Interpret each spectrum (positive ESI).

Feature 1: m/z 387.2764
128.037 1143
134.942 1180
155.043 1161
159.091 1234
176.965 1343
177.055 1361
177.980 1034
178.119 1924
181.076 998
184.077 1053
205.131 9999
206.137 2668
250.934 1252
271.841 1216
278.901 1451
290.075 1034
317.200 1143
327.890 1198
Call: Ion formula C20H36N4NaO2+; adduct and structure open. A better scan would help confirm this. Observed at 3.6 min.
Assigned peaks: 184.077 = C12H10NO+ | 181.076 = C12H9N2+

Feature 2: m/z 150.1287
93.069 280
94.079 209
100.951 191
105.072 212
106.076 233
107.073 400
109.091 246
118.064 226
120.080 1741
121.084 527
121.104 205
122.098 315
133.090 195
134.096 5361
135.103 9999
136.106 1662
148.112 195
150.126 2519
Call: Tentative composition C10H16N+. A better scan would help confirm this. Observed at 4.9 min.
Assigned peaks: 150.126 = precursor | 134.096 = C9H12N+ | 120.080 = C8H10N+

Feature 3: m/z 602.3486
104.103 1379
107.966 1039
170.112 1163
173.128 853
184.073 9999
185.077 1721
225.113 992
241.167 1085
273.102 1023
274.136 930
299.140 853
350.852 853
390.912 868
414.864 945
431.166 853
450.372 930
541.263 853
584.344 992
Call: Tentative composition C30H53NO9P+. Observed at 5.1 min.
Assigned peaks: 225.113 = C12H17O4+ | 184.073 = C5H15NO4P+

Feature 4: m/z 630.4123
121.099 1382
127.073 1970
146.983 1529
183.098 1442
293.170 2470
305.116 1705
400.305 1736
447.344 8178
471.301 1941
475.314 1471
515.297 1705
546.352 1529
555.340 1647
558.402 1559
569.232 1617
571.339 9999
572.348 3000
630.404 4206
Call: Tentatively the lipid PC 23:0 (C31H62NO8P, [M+Na]+). This ion alone may not settle the call. Observed at 6.8 min.
Assigned peaks: 630.404 = precursor | 571.339 = C28H53NaO8P+ | 555.340 = C28H53NaO7P+ | 293.170 = C15H26NaO4+ | 183.098 = C8H16NaO3+ | 127.073 = C5H12NaO2+

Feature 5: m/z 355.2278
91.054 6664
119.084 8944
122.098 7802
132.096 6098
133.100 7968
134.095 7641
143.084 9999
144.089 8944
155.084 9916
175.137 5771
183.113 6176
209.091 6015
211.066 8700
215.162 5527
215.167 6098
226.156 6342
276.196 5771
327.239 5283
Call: Tentative composition C23H31O3+. Some main peaks are unassigned, so the spectrum may be mixed. Observed at 7.1 min.

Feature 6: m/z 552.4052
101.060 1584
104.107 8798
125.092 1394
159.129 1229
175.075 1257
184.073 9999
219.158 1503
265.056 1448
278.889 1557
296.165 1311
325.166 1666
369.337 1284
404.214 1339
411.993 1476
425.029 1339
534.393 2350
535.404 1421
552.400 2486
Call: Tentatively the lipid LPC 20:0 (C28H58NO7P, [M+H]+). Observed at 7.4 min.
Assigned peaks: 552.400 = precursor | 534.393 = C28H57NO6P+ | 369.337 = C23H45O3+ | 219.158 = C11H23O4+ | 184.073 = C5H15NO4P+ | 175.075 = C11H11O2+ | 104.107 = C5H14NO+ | 101.060 = C5H9O2+

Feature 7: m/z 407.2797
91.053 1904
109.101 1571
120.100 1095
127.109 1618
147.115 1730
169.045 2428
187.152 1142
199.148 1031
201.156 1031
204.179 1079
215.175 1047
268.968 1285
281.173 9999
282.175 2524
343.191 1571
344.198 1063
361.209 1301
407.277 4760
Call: Tentative composition C24H39O5+. Observed at 7.9 min.

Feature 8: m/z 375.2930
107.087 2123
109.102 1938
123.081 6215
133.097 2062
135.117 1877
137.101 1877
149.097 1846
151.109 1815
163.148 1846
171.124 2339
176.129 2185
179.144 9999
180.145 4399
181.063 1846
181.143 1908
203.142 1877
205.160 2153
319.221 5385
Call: Tentative composition C24H39O3+. Some main peaks are unassigned, so the spectrum may be mixed. Observed at 8.3 min.

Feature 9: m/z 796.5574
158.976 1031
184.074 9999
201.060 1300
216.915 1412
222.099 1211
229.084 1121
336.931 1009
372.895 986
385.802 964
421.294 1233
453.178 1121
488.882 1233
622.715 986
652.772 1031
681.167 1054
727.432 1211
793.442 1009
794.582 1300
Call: Tentatively the lipid PC 36:5;O (C44H78NO9P, [M+H]+). A better scan would help confirm this. Observed at 8.8 min.
Assigned peaks: 421.294 = C25H41O5+ | 222.099 = C8H16NO6+

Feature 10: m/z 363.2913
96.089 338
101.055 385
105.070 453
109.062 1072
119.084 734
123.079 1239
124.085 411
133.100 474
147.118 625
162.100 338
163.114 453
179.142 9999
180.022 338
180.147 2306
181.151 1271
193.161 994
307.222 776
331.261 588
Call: Tentative composition C23H39O3+. A better scan would help confirm this. Observed at 9.0 min.
Assigned peaks: 331.261 = C22H35O2+ | 193.161 = C13H21O+ | 179.142 = C12H19O+ | 163.114 = C11H15O+ | 147.118 = C11H15+ | 133.100 = C10H13+ | 123.079 = C8H11O+ | 119.084 = C9H11+ | 105.070 = C8H9+

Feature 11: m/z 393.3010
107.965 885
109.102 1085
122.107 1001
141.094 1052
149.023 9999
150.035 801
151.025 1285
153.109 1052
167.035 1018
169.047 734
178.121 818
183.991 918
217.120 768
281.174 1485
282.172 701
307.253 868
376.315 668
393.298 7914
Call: Ion formula C22H42NaO4+; adduct and structure open. A better scan would help confirm this. Observed at 9.2 min.

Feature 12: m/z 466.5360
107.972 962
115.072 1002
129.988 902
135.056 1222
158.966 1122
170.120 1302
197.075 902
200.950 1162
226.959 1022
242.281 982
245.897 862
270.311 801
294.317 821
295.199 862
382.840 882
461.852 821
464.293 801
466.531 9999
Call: Tentative composition C32H68N+. A better scan would help confirm this. Observed at 9.6 min.

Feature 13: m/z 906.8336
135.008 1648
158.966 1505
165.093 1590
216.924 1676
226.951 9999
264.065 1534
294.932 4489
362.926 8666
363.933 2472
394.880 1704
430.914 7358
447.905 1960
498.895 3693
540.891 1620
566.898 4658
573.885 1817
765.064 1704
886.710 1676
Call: Likely salt cluster ion: C13H13O26Na14+. A better scan would help confirm this. Observed at 11.4 min.

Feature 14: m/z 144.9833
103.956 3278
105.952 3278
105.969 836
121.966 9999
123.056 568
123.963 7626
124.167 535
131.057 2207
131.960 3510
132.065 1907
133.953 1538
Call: Reads as inorganic or metal-containing ion. Observed at 11.6 min.

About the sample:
Organism or sample type: Acropora yongei
Acquired on: maXis
Material: coral tissue extract
Extract: 70% methanol
Method: C18 UPLC, positive ESI, maXis Q-TOF
Study: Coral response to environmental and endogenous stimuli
